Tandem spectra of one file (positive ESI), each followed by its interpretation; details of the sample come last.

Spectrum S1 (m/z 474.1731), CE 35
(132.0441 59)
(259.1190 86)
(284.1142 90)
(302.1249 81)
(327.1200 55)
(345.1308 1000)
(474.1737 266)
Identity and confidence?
Tentatively Folinic acid, Nc1nc(=O)c2c([nH]1)NCC(CNc1ccc(C(=O)NC(CCC(=O)O)C(=O)O)cc1)N2C=O (C20H23N7O7, [M+H]+). Likely class: Carboxylic acids and derivatives. Eluted at 4.3 min.
Structure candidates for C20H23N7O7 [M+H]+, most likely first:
0.58 Folinic acid, Nc1nc(=O)c2c([nH]1)NCC(CNc1ccc(C(=O)NC(CCC(=O)O)C(=O)O)cc1)N2C=O
0.15 CN1C(=O)c2nc(N)nc(=O)n2CC1CNc1ccc(C(=O)NC(CCC(=O)O)C(=O)O)cc1
0.05 10-Formyltetrahydrofolate, Nc1nc2c(c(=O)[nH]1)NC(CN(C=O)c1ccc(C(=O)NC(CCC(=O)O)C(=O)O)cc1)CN2
0.05 Nc1nc(O)c2c(n1)NC(CNc1ccc(C(=O)NC(CCC(=O)O)C(=O)O)cc1)CN2C=O
0.17 none of these
Peak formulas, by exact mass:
474.1737 precursor
345.1308 C15H17N6O4+ (C5H7NO3 lost)
327.1200 C15H15N6O3+ (C5H9NO4 lost)
302.1249 C14H16N5O3+ (C6H8N2O4 lost)
284.1142 C14H14N5O2+ (C6H10N2O5 lost)
259.1190 C13H15N4O2+
132.0441 C8H6NO+

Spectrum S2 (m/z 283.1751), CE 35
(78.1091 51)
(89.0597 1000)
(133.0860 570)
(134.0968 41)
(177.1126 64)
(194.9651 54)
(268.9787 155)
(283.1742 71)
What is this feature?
[M+H]+ of C12H26O7, probably Hexaethylene glycol, OCCOCCOCCOCCOCCOCCO. Likely class: Organooxygen compounds. Eluted at 4.6 min.
Structure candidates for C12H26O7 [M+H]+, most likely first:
0.81 Hexaethylene glycol, OCCOCCOCCOCCOCCOCCO
0.19 none of these
Peak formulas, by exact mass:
283.1742 precursor
177.1126 C8H17O4+ from *CCOCCOCCOCCO
133.0860 C6H13O3+ from *CCOCCOCCO
89.0597 C4H9O2+ from *CCOCCO

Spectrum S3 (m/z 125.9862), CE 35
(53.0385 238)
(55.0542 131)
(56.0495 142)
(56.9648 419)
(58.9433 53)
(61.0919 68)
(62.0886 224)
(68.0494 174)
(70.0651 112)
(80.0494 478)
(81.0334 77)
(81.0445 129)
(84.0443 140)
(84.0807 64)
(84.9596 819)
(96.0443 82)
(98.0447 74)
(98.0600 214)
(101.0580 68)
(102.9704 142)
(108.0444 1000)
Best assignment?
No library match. No formula scored well. The spectrum may be mixed. Eluted at 4.7 min.

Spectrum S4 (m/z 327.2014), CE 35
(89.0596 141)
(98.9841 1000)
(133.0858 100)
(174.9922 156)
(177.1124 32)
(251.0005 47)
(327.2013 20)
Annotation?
The ion is C14H31O8+. This ion alone may not settle the call. Much of the strong signal is not assigned to this ion. Eluted at 4.7 min.

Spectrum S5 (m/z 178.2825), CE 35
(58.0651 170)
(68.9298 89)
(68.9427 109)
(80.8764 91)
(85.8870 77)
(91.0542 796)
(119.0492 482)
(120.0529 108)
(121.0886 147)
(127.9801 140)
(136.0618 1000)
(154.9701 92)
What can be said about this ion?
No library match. No formula scored well. Eluted at 4.5 min.

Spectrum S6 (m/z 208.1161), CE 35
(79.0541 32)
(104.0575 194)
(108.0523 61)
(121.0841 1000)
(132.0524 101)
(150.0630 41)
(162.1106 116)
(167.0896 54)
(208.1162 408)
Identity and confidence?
The ion is C11H15N2O2+. The selected precursor is its M+1 isotope peak. Eluted at 4.6 min.

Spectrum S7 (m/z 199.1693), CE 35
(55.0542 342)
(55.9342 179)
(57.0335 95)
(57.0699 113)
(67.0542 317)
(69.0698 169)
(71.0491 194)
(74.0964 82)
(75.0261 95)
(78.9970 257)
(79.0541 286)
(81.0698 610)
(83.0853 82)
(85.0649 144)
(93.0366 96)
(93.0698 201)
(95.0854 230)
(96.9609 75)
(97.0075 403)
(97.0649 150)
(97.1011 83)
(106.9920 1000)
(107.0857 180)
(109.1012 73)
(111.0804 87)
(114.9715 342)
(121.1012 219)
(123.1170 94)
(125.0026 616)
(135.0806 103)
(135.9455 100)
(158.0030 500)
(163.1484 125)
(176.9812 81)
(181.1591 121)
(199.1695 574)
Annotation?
Likely formula C12H22O2 ([M+H]+, ion C12H23O2+). Eluted at 4.3 min.
Peak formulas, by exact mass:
199.1695 precursor
181.1591 C12H21O+ (H2O lost)
163.1484 C12H19+ (2 H2O lost)
123.1170 C9H15+ (C3H8O2 lost)
121.1012 C9H13+ (C3H10O2 lost)
111.0804 C7H11O+ (C5H12O lost)
109.1012 C8H13+ (C4H10O2 lost)
107.0857 C8H11+ (C4H12O2 lost)
97.1011 C7H13+ (C5H10O2 lost)
97.0649 C6H9O+ (C6H14O lost)
95.0854 C7H11+ (C5H12O2 lost)
93.0698 C7H9+ (C5H14O2 lost)
85.0649 C5H9O+ (C7H14O lost)
83.0853 C6H11+ (C6H12O2 lost)
81.0698 C6H9+ (C6H14O2 lost)
79.0541 C6H7+ (C6H16O2 lost)
71.0491 C4H7O+ (C8H16O lost)
69.0698 C5H9+ (C7H14O2 lost)
67.0542 C5H7+ (C7H16O2 lost)
57.0699 C4H9+ (C8H14O2 lost)
57.0335 C3H5O+ (C9H18O lost)
55.0542 C4H7+ (C8H16O2 lost)

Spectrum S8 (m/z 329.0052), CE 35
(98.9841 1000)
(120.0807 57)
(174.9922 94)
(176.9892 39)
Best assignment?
Best ion formula, uncertain: C9H19Cl3O4P+. The selected precursor is its M+2 isotope peak. Eluted at 4.7 min.

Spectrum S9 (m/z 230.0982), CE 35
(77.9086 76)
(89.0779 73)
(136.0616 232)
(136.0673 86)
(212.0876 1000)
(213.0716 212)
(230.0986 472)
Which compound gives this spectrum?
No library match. No formula scored well. Losses from the precursor: NH3 to 213.0716, H2O to 212.0876. Eluted at 4.6 min.

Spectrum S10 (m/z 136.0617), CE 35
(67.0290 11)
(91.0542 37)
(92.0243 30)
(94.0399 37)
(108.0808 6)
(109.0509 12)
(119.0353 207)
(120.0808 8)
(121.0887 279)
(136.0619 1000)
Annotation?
The ion is C5H6N5+. Eluted at 4.3 min.

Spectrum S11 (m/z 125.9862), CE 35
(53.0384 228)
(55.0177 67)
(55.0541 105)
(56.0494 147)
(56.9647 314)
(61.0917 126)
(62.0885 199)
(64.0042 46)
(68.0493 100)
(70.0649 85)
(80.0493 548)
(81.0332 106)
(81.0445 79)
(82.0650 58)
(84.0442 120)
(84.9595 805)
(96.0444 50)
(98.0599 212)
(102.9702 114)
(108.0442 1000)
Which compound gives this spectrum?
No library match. No formula scored well. The spectrum may be mixed. Eluted at 4.4 min.

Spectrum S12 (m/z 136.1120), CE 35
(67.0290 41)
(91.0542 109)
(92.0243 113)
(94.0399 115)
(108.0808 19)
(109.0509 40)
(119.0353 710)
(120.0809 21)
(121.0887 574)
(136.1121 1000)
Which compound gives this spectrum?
The ion is C9H14N+. The spectrum may be mixed. Eluted at 4.3 min.

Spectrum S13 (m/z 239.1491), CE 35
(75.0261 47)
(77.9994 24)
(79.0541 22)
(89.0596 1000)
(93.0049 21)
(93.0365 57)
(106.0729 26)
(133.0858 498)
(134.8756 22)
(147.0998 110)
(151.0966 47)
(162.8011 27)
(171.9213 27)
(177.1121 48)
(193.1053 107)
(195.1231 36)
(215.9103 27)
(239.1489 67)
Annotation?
[M+H]+ of C10H22O6, probably pentaethylene glycol, OCCOCCOCCOCCOCCO. Likely class: Organooxygen compounds. Eluted at 4.4 min.
Structure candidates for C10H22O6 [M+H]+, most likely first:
0.87 pentaethylene glycol, OCCOCCOCCOCCOCCO
0.13 none of these
Peak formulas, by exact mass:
239.1489 precursor
177.1121 C8H17O4+ from *CCOCCOCCOCCO
151.0966 C6H15O4+ from *OCCOCCOCCO
133.0858 C6H13O3+ from *CCOCCOCCO
89.0596 C4H9O2+ from *CCOCCO

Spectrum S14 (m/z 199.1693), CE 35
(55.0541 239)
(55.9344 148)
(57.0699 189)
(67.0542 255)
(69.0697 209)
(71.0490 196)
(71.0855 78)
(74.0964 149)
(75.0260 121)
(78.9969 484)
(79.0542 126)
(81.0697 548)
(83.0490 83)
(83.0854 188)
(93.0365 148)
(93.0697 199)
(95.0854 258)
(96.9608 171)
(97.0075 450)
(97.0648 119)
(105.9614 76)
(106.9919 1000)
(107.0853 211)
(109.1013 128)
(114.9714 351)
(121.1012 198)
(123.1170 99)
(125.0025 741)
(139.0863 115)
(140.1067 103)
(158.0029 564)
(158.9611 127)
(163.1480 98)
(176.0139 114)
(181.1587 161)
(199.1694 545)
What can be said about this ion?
Likely formula C12H22O2 ([M+H]+, ion C12H23O2+). Much of the strong signal is not assigned to this ion. Eluted at 4.6 min.

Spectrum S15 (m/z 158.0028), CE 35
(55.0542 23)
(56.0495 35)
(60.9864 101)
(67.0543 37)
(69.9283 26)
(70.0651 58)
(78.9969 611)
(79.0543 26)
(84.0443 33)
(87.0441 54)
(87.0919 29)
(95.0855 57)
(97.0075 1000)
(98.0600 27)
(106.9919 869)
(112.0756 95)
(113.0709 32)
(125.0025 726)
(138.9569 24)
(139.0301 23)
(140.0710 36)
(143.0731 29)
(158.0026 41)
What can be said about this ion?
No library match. No formula scored well. Eluted at 4.7 min.

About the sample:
Species: Homo sapiens
Mass spectrometer: Thermo Orbitrap Fusion Lumos Tribrid
Study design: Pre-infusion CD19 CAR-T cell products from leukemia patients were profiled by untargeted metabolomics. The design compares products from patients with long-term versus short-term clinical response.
Clinical group: leukemia
Material: pre-infusion CD19 CAR-T cells
Method: reversed-phase positive mode
Run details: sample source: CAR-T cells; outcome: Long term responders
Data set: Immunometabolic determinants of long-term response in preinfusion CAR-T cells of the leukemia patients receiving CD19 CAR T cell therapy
